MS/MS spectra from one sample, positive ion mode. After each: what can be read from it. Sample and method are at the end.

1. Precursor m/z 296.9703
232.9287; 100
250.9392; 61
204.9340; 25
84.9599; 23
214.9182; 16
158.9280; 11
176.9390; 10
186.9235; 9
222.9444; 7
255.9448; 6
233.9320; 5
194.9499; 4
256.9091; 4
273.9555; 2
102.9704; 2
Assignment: Reads as inorganic or metal-containing ion. (p = 0.80). Observed at 74 s.

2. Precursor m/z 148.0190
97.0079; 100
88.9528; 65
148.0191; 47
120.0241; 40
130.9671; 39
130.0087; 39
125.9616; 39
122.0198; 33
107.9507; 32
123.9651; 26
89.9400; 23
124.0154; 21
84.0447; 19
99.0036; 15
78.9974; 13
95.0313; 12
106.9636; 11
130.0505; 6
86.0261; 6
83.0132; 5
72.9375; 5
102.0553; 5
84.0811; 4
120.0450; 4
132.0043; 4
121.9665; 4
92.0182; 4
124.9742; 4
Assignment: Losses from the precursor: H2O to 130.0087, CO to 120.0241. No formula scored well. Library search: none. Observed at 77 s.

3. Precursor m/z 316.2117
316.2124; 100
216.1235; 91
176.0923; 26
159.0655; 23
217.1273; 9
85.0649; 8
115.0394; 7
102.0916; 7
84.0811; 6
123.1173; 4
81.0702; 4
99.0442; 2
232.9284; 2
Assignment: Tentatively COC(=O)CCC(=O)OCCN1C(C)(C)CC(O)CC1(C)C (C16H29NO5, [M+H]+). (p = 0.65). Observed at 85 s.
Fragment ions: 81.0702 = C6H9+; 84.0811 = C5H10N+; 85.0649 = C5H9O+; 102.0916 = C5H12NO+; 115.0394 = C5H7O3+; 123.1173 = C9H15+; 159.0655 = C7H11O4+; 176.0923 = C7H14NO4+; 216.1235 = C10H18NO4+; 316.2124 = C16H30NO5+ precursor
Chance of each structure for C16H29NO5 [M+H]+: COC(=O)CCC(=O)OCCN1C(C)(C)CC(O)CC1(C)C, p=0.65; C=C(CC(=O)OC)OOCCN1C(C)(C)CC(O)CC1(C)C, p=0.06; COC(=O)CCC(=O)OCCN1C(C)(C)CCC(O)C1(C)C, p=0.03; something else, p=0.26

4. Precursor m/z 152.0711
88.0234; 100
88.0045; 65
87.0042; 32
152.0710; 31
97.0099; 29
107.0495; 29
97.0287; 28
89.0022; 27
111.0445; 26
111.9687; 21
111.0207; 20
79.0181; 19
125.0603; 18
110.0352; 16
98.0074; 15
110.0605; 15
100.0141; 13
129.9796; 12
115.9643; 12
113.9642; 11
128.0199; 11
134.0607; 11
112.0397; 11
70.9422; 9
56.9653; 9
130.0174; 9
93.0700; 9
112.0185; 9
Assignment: Ion formula probably C8H10NO2+. This spectrum alone may not be enough to confirm it. Much of the strong signal is not assigned to this ion. Observed at 113 s.

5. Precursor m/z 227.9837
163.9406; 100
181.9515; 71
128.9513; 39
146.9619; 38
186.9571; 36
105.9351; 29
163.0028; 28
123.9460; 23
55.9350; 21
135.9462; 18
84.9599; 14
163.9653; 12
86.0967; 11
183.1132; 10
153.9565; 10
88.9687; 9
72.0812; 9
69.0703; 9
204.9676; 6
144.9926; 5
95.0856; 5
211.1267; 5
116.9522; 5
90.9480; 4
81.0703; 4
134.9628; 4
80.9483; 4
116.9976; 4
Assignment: Reads as inorganic or metal-containing ion. (p = 0.80). Observed at 114 s.

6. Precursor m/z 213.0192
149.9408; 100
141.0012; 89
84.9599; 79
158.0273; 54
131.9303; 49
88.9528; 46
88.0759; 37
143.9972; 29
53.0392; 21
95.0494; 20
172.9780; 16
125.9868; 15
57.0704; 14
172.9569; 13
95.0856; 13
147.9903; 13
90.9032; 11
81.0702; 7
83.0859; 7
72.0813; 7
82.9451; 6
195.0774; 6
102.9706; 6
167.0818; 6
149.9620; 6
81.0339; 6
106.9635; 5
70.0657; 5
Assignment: Reads as inorganic or metal-containing ion. (p = 0.80). Observed at 117 s.

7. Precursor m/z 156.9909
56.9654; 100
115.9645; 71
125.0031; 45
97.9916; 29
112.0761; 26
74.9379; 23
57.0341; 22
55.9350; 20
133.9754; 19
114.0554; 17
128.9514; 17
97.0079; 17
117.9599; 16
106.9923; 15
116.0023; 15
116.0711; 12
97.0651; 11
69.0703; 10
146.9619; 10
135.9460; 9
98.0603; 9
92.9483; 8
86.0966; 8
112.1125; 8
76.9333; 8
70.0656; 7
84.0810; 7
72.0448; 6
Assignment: No formula scored well. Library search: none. Observed at 125 s.

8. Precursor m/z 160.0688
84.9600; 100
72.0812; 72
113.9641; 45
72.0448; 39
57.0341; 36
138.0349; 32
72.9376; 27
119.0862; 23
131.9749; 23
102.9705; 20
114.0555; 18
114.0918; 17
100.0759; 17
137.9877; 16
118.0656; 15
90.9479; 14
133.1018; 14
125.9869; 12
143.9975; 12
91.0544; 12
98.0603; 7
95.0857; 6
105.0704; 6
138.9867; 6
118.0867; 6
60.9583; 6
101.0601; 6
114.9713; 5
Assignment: Ion formula probably C7H11O4+. The selected precursor is its M+1 isotope peak. Observed at 125 s.

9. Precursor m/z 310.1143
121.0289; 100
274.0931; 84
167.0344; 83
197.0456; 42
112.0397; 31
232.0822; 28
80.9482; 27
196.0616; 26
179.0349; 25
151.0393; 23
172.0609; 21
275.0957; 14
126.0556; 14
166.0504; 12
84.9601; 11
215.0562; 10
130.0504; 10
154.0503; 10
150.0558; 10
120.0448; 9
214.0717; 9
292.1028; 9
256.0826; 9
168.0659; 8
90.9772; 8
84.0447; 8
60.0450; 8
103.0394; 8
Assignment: [M+H]+ of C11H19NO9; probably N-acetylneuraminate, CC(=O)NC1C(O)CC(O)(C(=O)O)OC1C(O)C(O)CO or a near isomer. (p = 0.83). Observed at 131 s.
Fragment ions: 60.0450 = C2H6NO+; 84.0447 = C4H6NO+; 103.0394 = C4H7O3+; 112.0397 = C5H6NO2+; 120.0448 = C7H6NO+; 121.0289 = C7H5O2+; 126.0556 = C6H8NO2+; 130.0504 = C5H8NO3+; 150.0558 = C8H8NO2+; 151.0393 = C8H7O3+; 154.0503 = C7H8NO3+; 166.0504 = C8H8NO3+; 167.0344 = C8H7O4+; 168.0659 = C8H10NO3+; 172.0609 = C7H10NO4+; 179.0349 = C9H7O4+; 196.0616 = C9H10NO4+; 197.0456 = C9H9O5+; 214.0717 = C9H12NO5+ (loss of C2H8O4); 215.0562 = C9H11O6+ (loss of C2H9NO3); 232.0822 = C9H14NO6+ (loss of C2H6O3); 256.0826 = C11H14NO6+ (loss of 3 H2O); 274.0931 = C11H16NO7+ (loss of 2 H2O); 292.1028 = C11H18NO8+ (loss of H2O)
Chance of each structure for C11H19NO9 [M+H]+: N-acetylneuraminate, CC(=O)NC1C(O)CC(O)(C(=O)O)OC1C(O)C(O)CO, p=0.27; Aceneuramic acid, CC(=O)NC(C(O)CC(=O)C(=O)O)C(O)C(O)C(O)CO, p=0.06; CC(=O)NC1C(O)CC(O)(C(=O)O)OC(CO)C(O)C1O, p=0.05; something else, p=0.62

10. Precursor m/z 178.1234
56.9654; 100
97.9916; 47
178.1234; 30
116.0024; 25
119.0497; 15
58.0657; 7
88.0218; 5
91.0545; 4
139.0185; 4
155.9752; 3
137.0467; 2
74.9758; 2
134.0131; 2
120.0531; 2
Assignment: Ion formula probably C11H16NO+. This spectrum alone may not be enough to confirm it. Much of the strong signal is not assigned to this ion. Observed at 153 s.

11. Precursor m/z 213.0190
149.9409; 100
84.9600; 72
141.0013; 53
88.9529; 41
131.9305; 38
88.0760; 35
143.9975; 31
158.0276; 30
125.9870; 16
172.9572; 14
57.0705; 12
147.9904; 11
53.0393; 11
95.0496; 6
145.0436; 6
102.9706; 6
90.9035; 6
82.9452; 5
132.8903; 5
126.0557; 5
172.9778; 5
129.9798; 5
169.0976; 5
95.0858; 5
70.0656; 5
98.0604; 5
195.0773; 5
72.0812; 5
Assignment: Reads as inorganic or metal-containing ion. (p = 0.80). Observed at 163 s.

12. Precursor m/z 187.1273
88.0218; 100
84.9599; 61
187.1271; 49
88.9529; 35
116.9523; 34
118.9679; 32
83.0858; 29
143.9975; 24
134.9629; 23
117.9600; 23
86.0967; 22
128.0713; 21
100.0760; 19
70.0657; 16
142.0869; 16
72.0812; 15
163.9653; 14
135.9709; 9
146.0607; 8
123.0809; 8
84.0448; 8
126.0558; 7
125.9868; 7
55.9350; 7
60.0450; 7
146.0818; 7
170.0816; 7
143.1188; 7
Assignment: Ion formula probably C9H19N2S+. This spectrum alone may not be enough to confirm it. Much of the strong signal is not assigned to this ion. Observed at 175 s.

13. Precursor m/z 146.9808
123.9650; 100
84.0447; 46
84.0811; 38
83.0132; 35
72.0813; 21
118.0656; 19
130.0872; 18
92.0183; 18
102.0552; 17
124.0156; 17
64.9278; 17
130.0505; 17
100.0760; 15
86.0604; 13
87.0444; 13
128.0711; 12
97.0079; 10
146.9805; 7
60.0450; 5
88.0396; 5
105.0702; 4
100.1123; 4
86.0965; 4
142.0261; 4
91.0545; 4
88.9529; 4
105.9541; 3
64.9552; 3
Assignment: No formula scored well. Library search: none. Observed at 180 s.

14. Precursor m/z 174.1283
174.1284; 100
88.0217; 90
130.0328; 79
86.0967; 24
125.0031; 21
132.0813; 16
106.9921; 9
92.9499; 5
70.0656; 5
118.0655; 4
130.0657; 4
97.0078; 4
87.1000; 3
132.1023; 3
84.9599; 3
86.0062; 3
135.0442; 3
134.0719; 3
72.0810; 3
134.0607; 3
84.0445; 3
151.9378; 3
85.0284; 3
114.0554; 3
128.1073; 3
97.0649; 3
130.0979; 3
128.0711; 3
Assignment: Ion formula probably C12H16N+. This spectrum alone may not be enough to confirm it. Much of the strong signal is not assigned to this ion. Observed at 204 s.

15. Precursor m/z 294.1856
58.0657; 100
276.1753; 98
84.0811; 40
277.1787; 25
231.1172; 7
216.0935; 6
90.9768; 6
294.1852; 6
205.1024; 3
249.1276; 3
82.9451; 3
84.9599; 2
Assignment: Tentatively E-10-Hydroxyamitriptyline, CN(C)CCC=C1c2ccccc2CC(O)c2ccccc21 (C20H23NO, [M+H]+). Likely class: Dibenzocycloheptenes. (p = 0.70). Observed at 205 s.
Fragment ions: 58.0657 = C3H8N+; 84.0811 = C5H10N+; 231.1172 = C18H15+ (loss of C2H9NO); 276.1753 = C20H22N+ (loss of H2O); 294.1852 = C20H24NO+ precursor
Chance of each structure for C20H23NO [M+H]+: E-10-Hydroxyamitriptyline, CN(C)CCC=C1c2ccccc2CC(O)c2ccccc21, p=0.70; CN(C)CCCC1(O)c2ccccc2C=Cc2ccccc21, p=0.07; something else, p=0.23

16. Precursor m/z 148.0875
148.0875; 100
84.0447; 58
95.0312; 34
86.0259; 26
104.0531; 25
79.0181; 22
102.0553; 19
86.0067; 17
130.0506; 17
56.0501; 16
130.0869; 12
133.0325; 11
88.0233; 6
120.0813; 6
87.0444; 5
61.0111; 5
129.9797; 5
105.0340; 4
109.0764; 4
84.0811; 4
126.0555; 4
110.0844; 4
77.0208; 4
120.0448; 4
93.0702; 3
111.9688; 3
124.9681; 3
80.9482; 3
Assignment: Ion formula probably C8H10N3+. This spectrum alone may not be enough to confirm it. Much of the strong signal is not assigned to this ion. Observed at 219 s.

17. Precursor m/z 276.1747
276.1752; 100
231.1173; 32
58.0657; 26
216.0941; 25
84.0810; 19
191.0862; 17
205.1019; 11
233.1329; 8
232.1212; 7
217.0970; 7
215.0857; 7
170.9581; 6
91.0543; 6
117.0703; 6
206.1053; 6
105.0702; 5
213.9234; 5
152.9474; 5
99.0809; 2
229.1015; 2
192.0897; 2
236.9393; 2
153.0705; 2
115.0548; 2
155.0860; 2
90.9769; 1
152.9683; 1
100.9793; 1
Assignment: Likely cyclobenzaprine, CN(C)CCC=C1c2ccccc2C=Cc2ccccc21 (C20H21N, [M+H]+). (p = 0.72). Observed at 220 s.
Fragment ions: 58.0657 = C3H8N+ dimethyliminium; 84.0810 = C5H10N+; 91.0543 = C7H7+ benzyl/tropylium; 105.0702 = C8H9+; 115.0548 = C9H7+; 117.0703 = C9H9+; 153.0705 = C12H9+; 155.0860 = C12H11+; 191.0862 = C15H11+ (loss of C5H11N); 205.1019 = C16H13+ (piece *C=C1c2ccccc2C=Cc2ccccc21); 216.0941 = C17H12+•; 231.1173 = C18H15+ (loss of C2H7N); 233.1329 = C18H17+ (loss of C2H5N); 276.1752 = C20H22N+ precursor
Chance of each structure for C20H21N [M+H]+: cyclobenzaprine, CN(C)CCC=C1c2ccccc2C=Cc2ccccc21, p=0.72; something else, p=0.28

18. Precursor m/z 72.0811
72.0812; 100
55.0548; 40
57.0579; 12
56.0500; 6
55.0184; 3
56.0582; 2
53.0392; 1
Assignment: C4H10N+; most likely C4H9N as [M+H]+. No structure assigned. (p = 0.87). Observed at 235 s.
Fragment ions: 55.0548 = C4H7+ (loss of NH3); 56.0500 = C3H6N+ (loss of CH4); 72.0812 = C4H10N+ precursor

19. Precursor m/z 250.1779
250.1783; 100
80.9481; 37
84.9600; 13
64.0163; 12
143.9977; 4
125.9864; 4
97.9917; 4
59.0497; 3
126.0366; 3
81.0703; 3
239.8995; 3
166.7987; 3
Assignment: The ion is C13H25NNaO2+. This ion alone may not settle the call. Observed at 242 s.

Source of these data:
Organism or sample type: Mus musculus
Acquired on: Q-Exactive
Preparation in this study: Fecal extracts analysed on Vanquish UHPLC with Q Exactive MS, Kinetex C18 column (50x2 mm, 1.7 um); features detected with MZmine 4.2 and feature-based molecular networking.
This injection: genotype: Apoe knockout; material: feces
Study: ApoEKO IHC mousegut
Repository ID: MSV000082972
